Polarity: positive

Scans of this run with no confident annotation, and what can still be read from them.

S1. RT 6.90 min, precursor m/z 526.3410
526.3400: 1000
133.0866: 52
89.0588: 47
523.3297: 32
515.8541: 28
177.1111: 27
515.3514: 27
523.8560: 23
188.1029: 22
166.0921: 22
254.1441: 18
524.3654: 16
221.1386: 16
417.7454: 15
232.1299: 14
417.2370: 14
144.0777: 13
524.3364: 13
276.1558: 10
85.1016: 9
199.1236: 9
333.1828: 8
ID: Fragments with one fitting formula: 133.0866 C6H13O3+, 85.1016 C6H13+. Often a marker: 133.0866 (polyethylene glycol unit); isomers are possible. No confident formula. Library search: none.

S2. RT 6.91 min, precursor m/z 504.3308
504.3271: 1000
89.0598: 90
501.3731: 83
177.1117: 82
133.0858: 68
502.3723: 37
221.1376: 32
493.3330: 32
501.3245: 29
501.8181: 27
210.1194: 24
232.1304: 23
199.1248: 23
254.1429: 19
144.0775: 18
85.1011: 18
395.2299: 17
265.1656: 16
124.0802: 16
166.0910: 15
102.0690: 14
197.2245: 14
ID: Fragments with one fitting formula: 133.0858 C6H13O3+, 89.0598 C4H9O2+, 85.1011 C6H13+. Often a marker: 133.0858 (polyethylene glycol unit), 89.0598 (polyethylene glycol unit); isomers are possible. No confident formula. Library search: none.

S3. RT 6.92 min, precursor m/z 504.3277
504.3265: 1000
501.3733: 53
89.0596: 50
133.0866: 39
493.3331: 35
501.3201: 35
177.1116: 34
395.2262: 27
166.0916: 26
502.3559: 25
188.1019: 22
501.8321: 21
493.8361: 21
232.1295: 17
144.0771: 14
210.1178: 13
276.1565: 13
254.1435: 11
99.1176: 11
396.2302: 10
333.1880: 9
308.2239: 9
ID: Fragments with one fitting formula: 133.0866 C6H13O3+, 89.0596 C4H9O2+. Often a marker: 133.0866 (polyethylene glycol unit), 89.0596 (polyethylene glycol unit); isomers are possible. No confident formula. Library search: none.

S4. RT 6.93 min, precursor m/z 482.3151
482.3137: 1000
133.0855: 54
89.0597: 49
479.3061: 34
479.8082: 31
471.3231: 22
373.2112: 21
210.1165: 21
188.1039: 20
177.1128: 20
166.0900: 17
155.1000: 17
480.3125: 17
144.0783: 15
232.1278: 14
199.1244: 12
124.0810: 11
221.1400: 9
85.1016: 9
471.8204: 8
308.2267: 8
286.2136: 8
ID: Fragments with one fitting formula: 89.0597 C4H9O2+, 85.1016 C6H13+. Often a marker: 89.0597 (polyethylene glycol unit); isomers are possible. No confident formula. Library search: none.

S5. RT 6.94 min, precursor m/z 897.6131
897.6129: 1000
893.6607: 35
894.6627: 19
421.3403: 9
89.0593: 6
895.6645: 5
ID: Tentative composition C44H90NaO16+. Another ion of the same compound would help confirm this.

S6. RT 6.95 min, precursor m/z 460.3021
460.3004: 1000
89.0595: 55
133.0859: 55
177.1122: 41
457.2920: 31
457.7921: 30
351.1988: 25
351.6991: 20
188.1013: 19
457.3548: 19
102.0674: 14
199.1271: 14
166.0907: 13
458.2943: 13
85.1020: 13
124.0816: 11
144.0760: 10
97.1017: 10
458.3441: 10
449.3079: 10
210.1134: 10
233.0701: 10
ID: Fragments with one fitting formula: 144.0760 C5H10N3O2+, 133.0859 C6H13O3+, 97.1017 C7H13+, 89.0595 C4H9O2+. Often a marker: 133.0859 (polyethylene glycol unit), 89.0595 (polyethylene glycol unit); isomers are possible. No confident formula. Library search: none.

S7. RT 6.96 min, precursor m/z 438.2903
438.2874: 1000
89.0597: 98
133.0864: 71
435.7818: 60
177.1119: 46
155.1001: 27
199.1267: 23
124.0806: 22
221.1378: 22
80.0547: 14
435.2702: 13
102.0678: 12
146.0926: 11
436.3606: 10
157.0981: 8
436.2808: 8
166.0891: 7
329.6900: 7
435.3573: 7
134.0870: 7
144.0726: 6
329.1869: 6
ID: Fragments with one fitting formula: 133.0864 C6H13O3+, 89.0597 C4H9O2+. Often a marker: 133.0864 (polyethylene glycol unit), 89.0597 (polyethylene glycol unit); isomers are possible. No confident formula. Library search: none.

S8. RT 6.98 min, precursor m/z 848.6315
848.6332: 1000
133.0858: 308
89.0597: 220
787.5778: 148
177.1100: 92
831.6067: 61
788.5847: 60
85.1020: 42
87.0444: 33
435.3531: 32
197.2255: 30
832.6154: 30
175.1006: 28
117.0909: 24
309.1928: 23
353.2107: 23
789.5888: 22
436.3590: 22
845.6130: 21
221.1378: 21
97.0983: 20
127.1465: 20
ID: Ion C42H90NO15+, likely [M+NH4]+ of C42H86O15; structure open. Likely class: Organooxygen compounds.
Peak formulas, by exact mass: 85.1020 C6H13+; 87.0444 C4H7O2+; 89.0597 C4H9O2+; 117.0909 C6H13O2+; 133.0858 C6H13O3+; 197.2255 C14H29+; 221.1378 C10H21O5+; 353.2107 C23H29O3+; 436.3590 C30H46NO+; 787.5778 C40H83O14+ (C2H7NO lost); 831.6067 C42H87O15+ (NH3 lost); 848.6332 C42H90NO15+ precursor
Structure candidates for C42H86O15 [M+NH4]+, most likely first: 38% CCCCCCCCCCCCCCOCCOCCOCCOCCOCCOCCOCCOCCOCCOCCOCCOCCOCCOCCO; 62% not listed

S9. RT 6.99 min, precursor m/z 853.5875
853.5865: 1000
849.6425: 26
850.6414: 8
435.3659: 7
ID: Tentative composition C42H86NaO15+. Another ion of the same compound would help confirm this.

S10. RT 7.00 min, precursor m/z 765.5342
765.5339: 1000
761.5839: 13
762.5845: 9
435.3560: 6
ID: Tentative composition C38H78NaO13+. Another ion of the same compound would help confirm this.

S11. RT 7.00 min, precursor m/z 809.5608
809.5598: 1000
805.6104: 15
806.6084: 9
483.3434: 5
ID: Tentative composition C40H82NaO14+. Another ion of the same compound would help confirm this.

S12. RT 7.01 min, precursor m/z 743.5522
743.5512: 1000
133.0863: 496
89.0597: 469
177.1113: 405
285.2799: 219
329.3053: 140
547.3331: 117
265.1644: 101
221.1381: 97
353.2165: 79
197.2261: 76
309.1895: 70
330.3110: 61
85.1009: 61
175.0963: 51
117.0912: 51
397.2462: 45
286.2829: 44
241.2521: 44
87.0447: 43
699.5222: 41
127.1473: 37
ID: Ion C38H79O13+, likely [M+H]+ of C38H78O13; structure open. Likely class: Organooxygen compounds.
Peak formulas, by exact mass: 85.1009 C6H13+; 87.0447 C4H7O2+; 89.0597 C4H9O2+; 117.0912 C6H13O2+; 127.1473 C9H19+; 133.0863 C6H13O3+; 175.0963 C8H15O4+; 197.2261 C14H29+; 221.1381 C10H21O5+; 241.2521 C16H33O+; 265.1644 C12H25O6+; 285.2799 C18H37O2+; 309.1895 C14H29O7+; 329.3053 C20H41O3+; 353.2165 C16H33O8+; 547.3331 C24H51O13+ (C14H28 lost); 699.5222 C36H75O12+ (C2H4O lost); 743.5512 C38H79O13+ precursor
Structure candidates for C38H78O13 [M+H]+, most likely first: 46% CCCCCCCCCCCCCCOCCOCCOCCOCCOCCOCCOCCOCCOCCOCCOCCOCCO; 54% not listed

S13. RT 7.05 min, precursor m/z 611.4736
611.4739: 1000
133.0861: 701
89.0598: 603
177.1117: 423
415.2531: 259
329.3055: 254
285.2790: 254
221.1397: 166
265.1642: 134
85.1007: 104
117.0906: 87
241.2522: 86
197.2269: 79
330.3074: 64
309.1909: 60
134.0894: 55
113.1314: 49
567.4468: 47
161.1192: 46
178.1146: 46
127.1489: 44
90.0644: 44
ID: Likely CCCCCCCCCCCCCCOCCOCCOCCOCCOCCOCCOCCOCCOCCO or a close isomer (C32H66O10, [M+H]+). Likely class: Organooxygen compounds.
Peak formulas, by exact mass: 85.1007 C6H13+; 89.0598 C4H9O2+; 117.0906 C6H13O2+; 127.1489 C9H19+; 133.0861 C6H13O3+; 197.2269 C14H29+; 241.2522 C16H33O+; 265.1642 C12H25O6+; 285.2790 C18H37O2+; 309.1909 C14H29O7+; 329.3055 C20H41O3+; 415.2531 C18H39O10+ (C14H28 lost); 567.4468 C30H63O9+ (C2H4O lost); 611.4739 C32H67O10+ precursor
Structure candidates for C32H66O10 [M+H]+, most likely first: 72% CCCCCCCCCCCCCCOCCOCCOCCOCCOCCOCCOCCOCCOCCO; 28% not listed

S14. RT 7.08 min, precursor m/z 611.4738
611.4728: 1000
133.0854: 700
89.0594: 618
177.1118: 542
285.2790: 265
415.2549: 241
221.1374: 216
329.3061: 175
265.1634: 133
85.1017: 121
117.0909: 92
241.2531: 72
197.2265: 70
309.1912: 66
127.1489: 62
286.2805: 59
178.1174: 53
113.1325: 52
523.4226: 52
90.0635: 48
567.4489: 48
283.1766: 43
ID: Likely CCCCCCCCCCCCCCOCCOCCOCCOCCOCCOCCOCCOCCOCCO or a close isomer (C32H66O10, [M+H]+). Likely class: Organooxygen compounds.
Peak formulas, by exact mass: 85.1017 C6H13+; 89.0594 C4H9O2+; 113.1325 C8H17+; 117.0909 C6H13O2+; 127.1489 C9H19+; 133.0854 C6H13O3+; 197.2265 C14H29+; 221.1374 C10H21O5+; 241.2531 C16H33O+; 265.1634 C12H25O6+; 285.2790 C18H37O2+; 309.1912 C14H29O7+; 329.3061 C20H41O3+; 415.2549 C18H39O10+ (C14H28 lost); 523.4226 C28H59O8+ (C4H8O2 lost); 567.4489 C30H63O9+ (C2H4O lost); 611.4728 C32H67O10+ precursor
Structure candidates for C32H66O10 [M+H]+, most likely first: 72% CCCCCCCCCCCCCCOCCOCCOCCOCCOCCOCCOCCOCCOCCO; 28% not listed

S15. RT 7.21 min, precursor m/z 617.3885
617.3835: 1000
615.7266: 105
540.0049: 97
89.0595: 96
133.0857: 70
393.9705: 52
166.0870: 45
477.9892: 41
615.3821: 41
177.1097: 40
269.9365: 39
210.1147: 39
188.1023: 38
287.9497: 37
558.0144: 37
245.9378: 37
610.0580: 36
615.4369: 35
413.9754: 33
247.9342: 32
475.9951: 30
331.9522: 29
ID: Fragments with one fitting formula: 166.0870 C9H12NO2+, 133.0857 C6H13O3+, 89.0595 C4H9O2+. Often a marker: 133.0857 (polyethylene glycol unit), 89.0595 (polyethylene glycol unit); isomers are possible. No confident formula. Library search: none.
